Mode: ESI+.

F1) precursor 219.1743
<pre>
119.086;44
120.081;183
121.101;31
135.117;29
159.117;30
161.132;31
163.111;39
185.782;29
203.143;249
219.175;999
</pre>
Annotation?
Precursor loses C4H8 to 163.111. Small ions: 159.117 C12H15+, 135.117 C10H15+, 119.086 C9H11+. Elutes at 8.7 min.

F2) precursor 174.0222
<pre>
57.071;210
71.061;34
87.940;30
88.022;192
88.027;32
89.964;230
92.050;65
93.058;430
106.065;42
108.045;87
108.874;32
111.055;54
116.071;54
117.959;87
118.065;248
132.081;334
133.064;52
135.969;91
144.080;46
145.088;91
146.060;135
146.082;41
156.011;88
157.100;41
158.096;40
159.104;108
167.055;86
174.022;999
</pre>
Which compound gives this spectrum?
Precursor loses H2O to 156.011, C4H8 to 117.959, C3H2O3 to 88.022. Best ion formula, uncertain: C6H8NO3S+. This spectrum alone may not be enough to confirm it. Elutes at 8.7 min.

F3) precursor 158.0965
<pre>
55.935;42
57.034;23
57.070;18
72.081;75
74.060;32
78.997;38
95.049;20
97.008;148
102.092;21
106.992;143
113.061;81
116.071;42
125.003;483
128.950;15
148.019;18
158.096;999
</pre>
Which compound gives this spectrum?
Not annotated. Elutes at 8.8 min.

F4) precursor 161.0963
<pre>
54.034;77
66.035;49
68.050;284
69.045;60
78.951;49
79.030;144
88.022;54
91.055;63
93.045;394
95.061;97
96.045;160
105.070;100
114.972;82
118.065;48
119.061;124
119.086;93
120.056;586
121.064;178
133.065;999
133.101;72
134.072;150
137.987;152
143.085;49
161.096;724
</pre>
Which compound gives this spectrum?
Precursor loses C2H4 to 133.065. Fragment formulas: 133.065 C9H9O+, 119.086 C9H11+, 105.070 C8H9+. Best ion formula, uncertain: C11H13O+. Elutes at 8.8 min.

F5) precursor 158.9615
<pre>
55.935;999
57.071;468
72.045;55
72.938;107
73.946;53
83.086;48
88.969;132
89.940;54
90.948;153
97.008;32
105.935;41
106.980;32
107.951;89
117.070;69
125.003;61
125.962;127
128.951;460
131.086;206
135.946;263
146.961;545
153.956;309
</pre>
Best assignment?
Likely inorganic or metal-containing ion. Elutes at 8.8 min.

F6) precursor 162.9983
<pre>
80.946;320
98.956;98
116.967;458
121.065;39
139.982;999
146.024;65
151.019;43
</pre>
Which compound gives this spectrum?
Likely inorganic or metal-containing ion. Elutes at 8.9 min.

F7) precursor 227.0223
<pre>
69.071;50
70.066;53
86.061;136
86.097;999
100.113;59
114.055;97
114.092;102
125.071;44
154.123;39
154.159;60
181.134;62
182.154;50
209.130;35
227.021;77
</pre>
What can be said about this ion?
Likely inorganic or metal-containing ion. This scan alone may not settle the call. Elutes at 8.9 min.

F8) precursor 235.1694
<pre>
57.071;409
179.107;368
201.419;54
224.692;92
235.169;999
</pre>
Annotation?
Precursor loses C4H8 to 179.107. Peaks explained: 179.107 C11H15O2+, 57.071 C4H9+. [M+H]+ of C15H22O2; best candidate, uncertain: 3,5-Ditert-butyl-4-hydroxybenzaldehyde, CC(C)(C)c1cc(C=O)cc(C(C)(C)C)c1O. Elutes at 8.9 min.
Ranked candidates for C15H22O2 [M+H]+: 3,5-Ditert-butyl-4-hydroxybenzaldehyde, CC(C)(C)c1cc(C=O)cc(C(C)(C)C)c1O, p=0.59 | 3,5-Di-tert-butylsalicylaldehyde, CC(C)(C)c1cc(C=O)c(O)c(C(C)(C)C)c1, p=0.06 | not listed, p=0.35

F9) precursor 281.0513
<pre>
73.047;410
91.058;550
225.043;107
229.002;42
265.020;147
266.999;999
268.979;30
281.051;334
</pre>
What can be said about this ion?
Likely siloxane background ion. Elutes at 8.9 min.

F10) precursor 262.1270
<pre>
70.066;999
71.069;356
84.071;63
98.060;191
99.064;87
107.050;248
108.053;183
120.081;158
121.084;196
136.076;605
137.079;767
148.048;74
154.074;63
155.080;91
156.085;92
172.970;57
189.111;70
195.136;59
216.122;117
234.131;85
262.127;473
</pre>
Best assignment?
Precursor loses CH2O2 to 216.122. Small ions: 136.076 C8H10NO+, 120.081 C8H10N+, 107.050 C7H7O+, 98.060 C5H8NO+. Often a marker: 136.076 (tyrosine immonium), 120.081 (phenylalanine immonium); isomers are possible. Elutes at 8.9 min.

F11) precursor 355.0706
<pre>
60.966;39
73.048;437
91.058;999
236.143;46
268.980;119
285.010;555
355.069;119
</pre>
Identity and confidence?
Likely siloxane background ion. Elutes at 8.9 min.

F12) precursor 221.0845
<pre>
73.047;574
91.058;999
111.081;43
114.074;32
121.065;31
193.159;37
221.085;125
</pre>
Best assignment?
Likely metal adduct ion. This scan alone may not settle the call. Elutes at 8.9 min.

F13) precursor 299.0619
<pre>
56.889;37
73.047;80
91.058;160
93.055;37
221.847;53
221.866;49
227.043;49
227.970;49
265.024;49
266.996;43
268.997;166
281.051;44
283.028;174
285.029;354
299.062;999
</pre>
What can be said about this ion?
Likely metal adduct ion. Elutes at 8.9 min.

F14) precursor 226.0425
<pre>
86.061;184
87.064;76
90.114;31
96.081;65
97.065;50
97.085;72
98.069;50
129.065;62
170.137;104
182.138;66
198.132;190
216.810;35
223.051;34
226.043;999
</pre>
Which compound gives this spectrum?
Unassigned. Elutes at 8.9 min.

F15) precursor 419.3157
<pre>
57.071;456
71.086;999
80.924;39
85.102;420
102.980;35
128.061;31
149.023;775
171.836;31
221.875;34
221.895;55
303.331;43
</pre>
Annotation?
Fragments: 149.023 C8H5O3+, 71.086 C5H11+. Ion C26H43O4+, likely [M+H]+ of C26H42O4; structure open. Likely class: Benzene and substituted derivatives. Elutes at 8.9 min.
Ranked candidates for C26H42O4 [M+H]+: Diisononyl phthalate, CC(C)CCCCCCOC(=O)c1ccccc1C(=O)OCCCCCCC(C)C, p=0.30 | Bis(3,5,5-trimethylhexyl) phthalate, CC(CCOC(=O)c1ccccc1C(=O)OCCC(C)CC(C)(C)C)CC(C)(C)C, p=0.05 | bis(2,4-dimethylheptyl) benzene-1,2-dicarboxylate, CCCC(C)CC(C)COC(=O)c1ccccc1C(=O)OCC(C)CC(C)CCC, p=0.03 | not listed, p=0.62

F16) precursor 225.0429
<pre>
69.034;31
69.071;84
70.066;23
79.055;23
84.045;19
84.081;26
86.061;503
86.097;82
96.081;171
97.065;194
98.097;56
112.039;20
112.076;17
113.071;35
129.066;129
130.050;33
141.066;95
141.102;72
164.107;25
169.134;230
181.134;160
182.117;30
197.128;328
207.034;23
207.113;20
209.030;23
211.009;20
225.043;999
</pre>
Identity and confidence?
Small ions: 113.071 C5H9N2O+, 97.065 C6H9O+, 86.061 C4H8NO+, 69.034 C4H5O+. Elutes at 8.9 min.

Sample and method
Species: Bacillus subtilis
Study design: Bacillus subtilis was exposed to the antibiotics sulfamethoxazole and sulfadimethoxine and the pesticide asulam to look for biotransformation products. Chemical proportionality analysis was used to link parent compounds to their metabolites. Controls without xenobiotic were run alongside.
Treatment: asulam
Study: ChemProp2-Xenobiotic Metabolism
